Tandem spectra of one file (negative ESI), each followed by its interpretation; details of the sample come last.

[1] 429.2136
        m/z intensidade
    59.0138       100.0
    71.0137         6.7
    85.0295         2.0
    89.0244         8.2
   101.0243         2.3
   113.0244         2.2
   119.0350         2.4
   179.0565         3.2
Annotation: Likely formula C21H34O9 ([M-H]-, ion C21H33O9-). Confidence 0.74. CE 27.5.
Peak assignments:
59.0138: C2H3O2-
71.0137: C3H3O2-
89.0244: C3H5O3-

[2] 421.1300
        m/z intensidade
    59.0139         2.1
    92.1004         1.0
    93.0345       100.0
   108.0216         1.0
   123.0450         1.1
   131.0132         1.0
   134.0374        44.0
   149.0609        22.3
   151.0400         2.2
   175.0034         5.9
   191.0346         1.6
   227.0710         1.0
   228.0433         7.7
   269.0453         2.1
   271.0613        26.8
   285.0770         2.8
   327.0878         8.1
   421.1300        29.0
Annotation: Tentative formulas, best first: C24H21O7- (score 0.73, explains 96%). Top candidate: [M-H]- of C24H22O7. Under C24H21O7-: main product ions: 327.0878 C18H15O6-, 271.0613 C15H11O5-, 149.0609 C9H9O2-, 93.0345 C6H5O-. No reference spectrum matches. CE 27.5.

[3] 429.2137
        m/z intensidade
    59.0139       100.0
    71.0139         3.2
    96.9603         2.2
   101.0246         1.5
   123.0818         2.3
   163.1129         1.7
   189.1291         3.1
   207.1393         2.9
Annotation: Likely formula C21H34O9 ([M-H]-, ion C21H33O9-). Confidence 0.71. CE 27.5.
Peak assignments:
59.0139: C2H3O2-

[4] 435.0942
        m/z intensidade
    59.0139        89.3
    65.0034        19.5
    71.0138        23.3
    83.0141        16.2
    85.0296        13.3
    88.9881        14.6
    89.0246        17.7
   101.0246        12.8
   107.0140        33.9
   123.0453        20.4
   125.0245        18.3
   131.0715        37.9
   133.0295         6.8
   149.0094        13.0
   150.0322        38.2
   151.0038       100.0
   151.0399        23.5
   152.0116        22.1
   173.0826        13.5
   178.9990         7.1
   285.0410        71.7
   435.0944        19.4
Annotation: Tentatively Taxifolin 3-arabinoside, O=C1c2c(O)cc(O)cc2OC(c2ccc(O)c(O)c2)C1OC1OC(CO)C(O)C1O or a related isomer (C20H20O11, [M-H]-). Confidence 0.52. CE 27.5.
Structure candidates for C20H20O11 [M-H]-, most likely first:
taxifolin 3-O-xylopyranoside, O=C1c2c(O)cc(O)cc2OC(c2ccc(O)c(O)c2)C1OC1OCC(O)C(O)C1O, p=13%
Taxifolin 3-arabinoside, O=C1c2c(O)cc(O)cc2OC(c2ccc(O)c(O)c2)C1OC1OC(CO)C(O)C1O, p=10%
something else, p=77%
Peak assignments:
59.0139: C2H3O2-
65.0034: C4HO-
71.0138: C3H3O2-
83.0141: C4H3O2-
85.0296: C4H5O2-
88.9881: C2HO4-
89.0246: C3H5O3-
101.0246: C4H5O3-
123.0453: C7H7O2-
125.0245: C6H5O3-
131.0715: C6H11O3-
133.0295: C8H5O2-
149.0094: C4H5O6-
150.0322: C8H6O3-•
151.0399: C8H7O3-
152.0116: C7H4O4-•
173.0826: C8H13O4-
285.0410: C15H9O6- (loss of C5H10O5)
435.0944: precursor

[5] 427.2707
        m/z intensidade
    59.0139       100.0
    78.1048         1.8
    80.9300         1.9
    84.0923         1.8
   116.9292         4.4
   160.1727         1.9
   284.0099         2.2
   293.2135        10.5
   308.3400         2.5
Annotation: Tentative formulas, best first: C23H39O7- (score 0.68, explains 56%). Under C23H39O7-: peaks explained: 293.2135 C18H29O3-, 59.0139 C2H3O2-. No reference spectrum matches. CE 27.5.

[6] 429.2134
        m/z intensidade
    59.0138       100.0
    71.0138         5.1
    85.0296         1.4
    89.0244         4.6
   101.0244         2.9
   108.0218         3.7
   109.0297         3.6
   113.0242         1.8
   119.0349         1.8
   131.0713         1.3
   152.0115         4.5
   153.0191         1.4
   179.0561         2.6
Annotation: Likely formula C21H34O9 ([M-H]-, ion C21H33O9-). Confidence 0.73. CE 27.5.
Peak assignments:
59.0138: C2H3O2-
71.0138: C3H3O2-
89.0244: C3H5O3-

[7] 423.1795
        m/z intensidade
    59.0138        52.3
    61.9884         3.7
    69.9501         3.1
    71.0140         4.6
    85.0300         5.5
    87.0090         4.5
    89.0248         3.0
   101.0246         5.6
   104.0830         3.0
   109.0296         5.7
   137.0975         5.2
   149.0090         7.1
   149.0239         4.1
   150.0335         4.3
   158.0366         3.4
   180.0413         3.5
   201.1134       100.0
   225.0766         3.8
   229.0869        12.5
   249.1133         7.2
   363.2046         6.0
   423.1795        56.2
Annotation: By mass alone: 137.0975 C9H13O-, 109.0296 C6H5O2-, 101.0246 C4H5O3-, 85.0300 C4H5O2-, 59.0138 C2H3O2-. No confident formula. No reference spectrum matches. CE 27.5.

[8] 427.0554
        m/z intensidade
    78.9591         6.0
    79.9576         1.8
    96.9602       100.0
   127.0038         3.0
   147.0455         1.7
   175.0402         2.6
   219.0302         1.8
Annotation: Likely formula C14H20O13S ([M-H]-, ion C14H19O13S-). Confidence 0.86. CE 27.5.
Peak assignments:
96.9602: HO4S-

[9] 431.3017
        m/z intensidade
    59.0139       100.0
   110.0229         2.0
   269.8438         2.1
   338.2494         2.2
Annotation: Likely formula C23H44O7 ([M-H]-, ion C23H43O7-). Confidence 0.70. CE 27.5.
Peak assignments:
59.0139: C2H3O2-

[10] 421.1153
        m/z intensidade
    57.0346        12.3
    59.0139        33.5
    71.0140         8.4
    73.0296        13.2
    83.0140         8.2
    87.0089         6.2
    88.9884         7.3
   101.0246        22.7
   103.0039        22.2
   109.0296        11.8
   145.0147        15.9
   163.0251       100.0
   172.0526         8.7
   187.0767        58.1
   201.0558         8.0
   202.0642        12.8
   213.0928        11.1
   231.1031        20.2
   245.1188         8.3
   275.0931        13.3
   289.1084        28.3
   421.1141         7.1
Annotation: Tentative formulas, best first: C20H21O10- (score 0.61, explains 100%); C21H17N4O6- (score 0.28, explains 100%). Top candidate: [M-H]- of C20H22O10. Under C20H21O10-: fragment formulas: 289.1084 C16H17O5-, 275.0931 C15H15O5-, 245.1188 C15H17O3-, 231.1031 C14H15O3-, 213.0928 C14H13O2-, 201.0558 C12H9O3-, 187.0767 C12H11O2-, 163.0251 C5H7O6-, 145.0147 C5H5O5-, 109.0296 C6H5O2-, 103.0039 C3H3O4-, 101.0246 C4H5O3-, 88.9884 C2HO4-, 87.0089 C3H3O3-, 83.0140 C4H3O2-, 73.0296 C3H5O2-, 71.0140 C3H3O2-, 59.0139 C2H3O2-, 57.0346 C3H5O-. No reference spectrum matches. CE 27.5.

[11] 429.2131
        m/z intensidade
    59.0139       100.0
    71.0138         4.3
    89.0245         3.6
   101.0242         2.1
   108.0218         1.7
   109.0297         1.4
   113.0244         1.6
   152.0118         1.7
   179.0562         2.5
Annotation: Likely formula C21H34O9 ([M-H]-, ion C21H33O9-). Confidence 0.73. CE 27.5.
Peak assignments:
59.0139: C2H3O2-
71.0138: C3H3O2-

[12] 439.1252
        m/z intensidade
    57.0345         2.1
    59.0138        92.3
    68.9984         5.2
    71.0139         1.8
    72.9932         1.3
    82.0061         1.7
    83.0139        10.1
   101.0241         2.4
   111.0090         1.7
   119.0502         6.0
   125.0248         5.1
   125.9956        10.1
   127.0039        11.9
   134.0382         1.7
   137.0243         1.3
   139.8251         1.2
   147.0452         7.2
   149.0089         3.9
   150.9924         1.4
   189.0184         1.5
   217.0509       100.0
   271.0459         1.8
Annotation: Best ion formula, uncertain: C20H23O11-. Confidence 0.87. CE 27.5.
Peak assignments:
59.0138: C2H3O2-
68.9984: C3HO2-
83.0139: C4H3O2-
119.0502: C8H7O-
125.0248: C6H5O3-
127.0039: C5H3O4-
147.0452: C9H7O2-
217.0509: C12H9O4-

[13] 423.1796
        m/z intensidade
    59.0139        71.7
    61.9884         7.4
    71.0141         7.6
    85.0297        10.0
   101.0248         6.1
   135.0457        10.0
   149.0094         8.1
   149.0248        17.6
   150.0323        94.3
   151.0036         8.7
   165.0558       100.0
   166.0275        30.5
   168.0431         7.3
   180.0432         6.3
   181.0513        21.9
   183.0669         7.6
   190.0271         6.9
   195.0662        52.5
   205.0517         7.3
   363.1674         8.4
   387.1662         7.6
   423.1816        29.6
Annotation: Tentative formulas, best first: C18H32O9P- (score 0.72, explains 97%); C25H27O6- (score 0.18, explains 90%). Top candidate: [M-H]- of C18H33O9P. Under C18H32O9P-: assigned ions: 205.0517 C11H9O4-, 195.0662 C10H11O4-, 183.0669 C9H11O4-, 181.0513 C9H9O4-, 165.0558 C9H9O3-, 149.0248 C8H5O3-, 149.0094 C4H5O6-, 135.0457 C8H7O2-, 101.0248 C4H5O3-, 85.0297 C4H5O2-, 71.0141 C3H3O2-, 59.0139 C2H3O2-. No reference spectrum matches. CE 27.5.

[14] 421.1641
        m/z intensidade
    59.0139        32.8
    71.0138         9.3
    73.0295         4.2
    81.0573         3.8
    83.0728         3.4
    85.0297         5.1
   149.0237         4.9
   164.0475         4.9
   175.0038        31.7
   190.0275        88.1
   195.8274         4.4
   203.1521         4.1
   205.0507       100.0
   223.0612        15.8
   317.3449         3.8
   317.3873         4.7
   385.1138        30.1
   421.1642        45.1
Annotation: By mass alone: 85.0297 C4H5O2-, 71.0138 C3H3O2-, 59.0139 C2H3O2-. Tentative formulas, best first: C25H25O6- (score 0.38, explains 69%). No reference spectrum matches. CE 27.5.

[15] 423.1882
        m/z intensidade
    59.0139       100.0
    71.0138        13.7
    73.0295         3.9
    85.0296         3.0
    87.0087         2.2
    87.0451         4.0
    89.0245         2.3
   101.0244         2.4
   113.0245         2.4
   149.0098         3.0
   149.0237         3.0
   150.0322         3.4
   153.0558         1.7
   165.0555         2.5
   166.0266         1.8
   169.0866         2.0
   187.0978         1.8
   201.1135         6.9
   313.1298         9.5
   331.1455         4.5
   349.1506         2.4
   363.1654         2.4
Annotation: Best ion formula, uncertain: C18H31O11-. Confidence 0.70. CE 27.5.
Peak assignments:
59.0139: C2H3O2-
71.0138: C3H3O2-
87.0451: C4H7O2-
201.1135: C10H17O4-
313.1298: C15H21O7- (loss of C3H10O4)

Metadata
Study organism: Cercis glabra
Acquired on: Q Exactive
Title: Reference metabolome of Cercis glabra, several tissues, redundant spectra removed
